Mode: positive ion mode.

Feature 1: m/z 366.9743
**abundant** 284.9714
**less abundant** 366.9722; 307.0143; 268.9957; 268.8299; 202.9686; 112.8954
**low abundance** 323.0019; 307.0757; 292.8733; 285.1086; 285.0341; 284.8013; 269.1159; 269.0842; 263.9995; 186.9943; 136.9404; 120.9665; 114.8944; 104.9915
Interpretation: Likely inorganic or metal-containing ion. (p = 0.80). It comes off at 0.4 min.

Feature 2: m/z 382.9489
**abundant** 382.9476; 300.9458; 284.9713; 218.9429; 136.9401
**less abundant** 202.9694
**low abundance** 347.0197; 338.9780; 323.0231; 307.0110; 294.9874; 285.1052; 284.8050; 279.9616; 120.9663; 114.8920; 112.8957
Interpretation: Likely inorganic or metal-containing ion. (p = 0.80). It comes off at 0.4 min.

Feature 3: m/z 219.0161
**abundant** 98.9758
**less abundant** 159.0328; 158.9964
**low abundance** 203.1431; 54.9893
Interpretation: Likely metal adduct ion. (p = 0.66). It comes off at 0.1 min.

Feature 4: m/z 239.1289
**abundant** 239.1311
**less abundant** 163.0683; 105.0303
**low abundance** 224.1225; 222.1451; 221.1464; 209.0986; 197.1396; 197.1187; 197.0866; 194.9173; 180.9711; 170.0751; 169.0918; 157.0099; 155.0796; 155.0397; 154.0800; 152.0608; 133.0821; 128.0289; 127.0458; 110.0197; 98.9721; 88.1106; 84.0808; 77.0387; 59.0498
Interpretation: By mass alone: 84.0808 C5H10N+, 77.0387 C6H5+, 59.0498 C3H7O+. It comes off at 0.2 min.

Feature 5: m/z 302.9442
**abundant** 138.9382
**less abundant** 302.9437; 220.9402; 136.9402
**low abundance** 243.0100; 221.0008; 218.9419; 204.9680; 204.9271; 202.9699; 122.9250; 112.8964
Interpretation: Likely inorganic or metal-containing ion. (p = 0.80). It comes off at 0.4 min.

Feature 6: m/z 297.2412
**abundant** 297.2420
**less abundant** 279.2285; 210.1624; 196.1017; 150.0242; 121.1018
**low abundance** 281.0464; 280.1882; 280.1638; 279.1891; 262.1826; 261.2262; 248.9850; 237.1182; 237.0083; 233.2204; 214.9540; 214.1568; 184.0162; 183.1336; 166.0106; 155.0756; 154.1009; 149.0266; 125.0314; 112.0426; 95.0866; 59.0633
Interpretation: By mass alone: 121.1018 C9H13+, 95.0866 C7H11+. It comes off at 0.2 min.

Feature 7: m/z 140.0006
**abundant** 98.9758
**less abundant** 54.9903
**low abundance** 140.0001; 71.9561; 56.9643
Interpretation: Likely inorganic or metal-containing ion. (p = 0.80). It comes off at 0.1 min.

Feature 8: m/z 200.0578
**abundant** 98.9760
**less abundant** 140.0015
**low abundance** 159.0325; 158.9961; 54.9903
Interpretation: Probably not a sample metabolite as such: calcium adduct ion, CaC7H14NO3+. (p = 0.58). It comes off at 0.1 min.

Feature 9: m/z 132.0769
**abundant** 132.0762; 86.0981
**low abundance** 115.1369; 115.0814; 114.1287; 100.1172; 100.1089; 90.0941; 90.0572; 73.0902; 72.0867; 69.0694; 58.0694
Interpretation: Best ion formula, uncertain: C4H10N3O2+. The call may need more than this one scan. It comes off at 0.3 min.

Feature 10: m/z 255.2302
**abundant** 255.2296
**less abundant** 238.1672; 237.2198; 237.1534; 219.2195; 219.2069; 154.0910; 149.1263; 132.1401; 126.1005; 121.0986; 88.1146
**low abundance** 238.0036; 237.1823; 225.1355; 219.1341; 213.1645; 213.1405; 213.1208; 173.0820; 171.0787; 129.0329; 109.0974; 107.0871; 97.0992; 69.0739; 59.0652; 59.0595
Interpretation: Neutral losses: H2O to 237.2198. It comes off at 0.1 min.

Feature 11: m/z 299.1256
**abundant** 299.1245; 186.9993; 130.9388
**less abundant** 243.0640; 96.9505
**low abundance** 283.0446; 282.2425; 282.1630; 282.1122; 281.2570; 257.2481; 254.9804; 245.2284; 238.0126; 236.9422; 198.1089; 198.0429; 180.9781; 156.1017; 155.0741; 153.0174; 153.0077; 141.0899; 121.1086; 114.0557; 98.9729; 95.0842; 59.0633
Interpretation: Best ion formula, uncertain: C12H28O2PS2+. This scan alone may not settle the call. (p = 0.74). It comes off at 0.1 min.
Candidates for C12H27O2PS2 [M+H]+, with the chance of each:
  1-bis(butylsulfanyl)phosphoryloxybutane, CCCCOP(=O)(SCCCC)SCCCC 23%
  CCCCOP(=O)(SC(C)CC)SC(C)CC (in silico) 5%
  none of these 72%
Fragment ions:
  299.1245 = C12H28O2PS2+ precursor
  243.0640 = C8H20O2PS2+ (C4H8 lost)
  130.9388 = H4O2PS2+ (C12H24 lost)
  96.9505 = H2O2PS+

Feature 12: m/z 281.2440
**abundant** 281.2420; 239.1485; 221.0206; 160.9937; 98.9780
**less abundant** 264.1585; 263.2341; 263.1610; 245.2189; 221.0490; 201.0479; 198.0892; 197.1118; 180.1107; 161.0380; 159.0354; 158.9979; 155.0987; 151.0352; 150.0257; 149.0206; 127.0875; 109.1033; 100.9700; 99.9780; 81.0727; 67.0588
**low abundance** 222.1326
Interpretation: Neutral losses: H2O to 263.2341. It comes off at 0.1 min.

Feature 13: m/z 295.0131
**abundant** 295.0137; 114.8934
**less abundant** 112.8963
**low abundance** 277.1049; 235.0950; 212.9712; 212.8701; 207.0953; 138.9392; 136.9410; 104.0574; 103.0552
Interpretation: Likely inorganic or metal-containing ion. (p = 0.80). It comes off at 0.4 min.

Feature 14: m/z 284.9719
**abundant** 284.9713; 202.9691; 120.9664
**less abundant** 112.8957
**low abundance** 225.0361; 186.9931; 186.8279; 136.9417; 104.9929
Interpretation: Likely inorganic or metal-containing ion. (p = 0.80). It comes off at 0.4 min.

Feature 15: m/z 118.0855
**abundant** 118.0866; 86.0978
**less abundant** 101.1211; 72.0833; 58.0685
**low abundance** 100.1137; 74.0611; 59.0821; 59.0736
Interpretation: Ion formula C5H12NO2+; adduct and structure open. It comes off at 0.1 min.

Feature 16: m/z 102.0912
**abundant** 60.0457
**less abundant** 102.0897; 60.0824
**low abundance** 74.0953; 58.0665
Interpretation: Best ion formula, uncertain: C5H12NO+. It comes off at 0.1 min.

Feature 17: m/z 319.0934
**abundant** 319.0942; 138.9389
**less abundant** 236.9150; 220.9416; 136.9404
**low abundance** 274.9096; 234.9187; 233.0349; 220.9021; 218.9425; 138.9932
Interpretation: Best ion formula, uncertain: C15H20KO5+. Another ion of the same compound would help confirm this. Some main peaks are unassigned, so the spectrum may be mixed. It comes off at 0.4 min.

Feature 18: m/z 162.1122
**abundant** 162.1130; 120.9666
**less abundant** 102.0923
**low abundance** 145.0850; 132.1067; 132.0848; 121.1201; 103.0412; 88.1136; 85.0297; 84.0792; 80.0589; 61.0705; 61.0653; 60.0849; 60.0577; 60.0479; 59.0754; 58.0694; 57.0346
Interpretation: Ion formula C7H16NO3+; adduct and structure open. It comes off at 0.4 min.

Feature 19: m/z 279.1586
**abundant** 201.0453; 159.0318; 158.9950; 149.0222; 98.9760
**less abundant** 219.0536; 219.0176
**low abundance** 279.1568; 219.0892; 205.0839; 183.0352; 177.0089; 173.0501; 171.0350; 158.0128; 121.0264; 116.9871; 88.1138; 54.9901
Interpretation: Probably not a sample metabolite as such: calcium adduct ion, CaC10H27N2O4+. (p = 0.73). It comes off at 0.1 min.

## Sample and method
Study design: Glioblastoma stem-like cells (GSC 8-11) were transduced with lentiviral shRNA against ACADM (two hairpins) or a scrambled control to see how lipid levels change when ACADM is knocked down. Each sample was split into four replicates for lipidomics.
Run type: pooled QC
Study: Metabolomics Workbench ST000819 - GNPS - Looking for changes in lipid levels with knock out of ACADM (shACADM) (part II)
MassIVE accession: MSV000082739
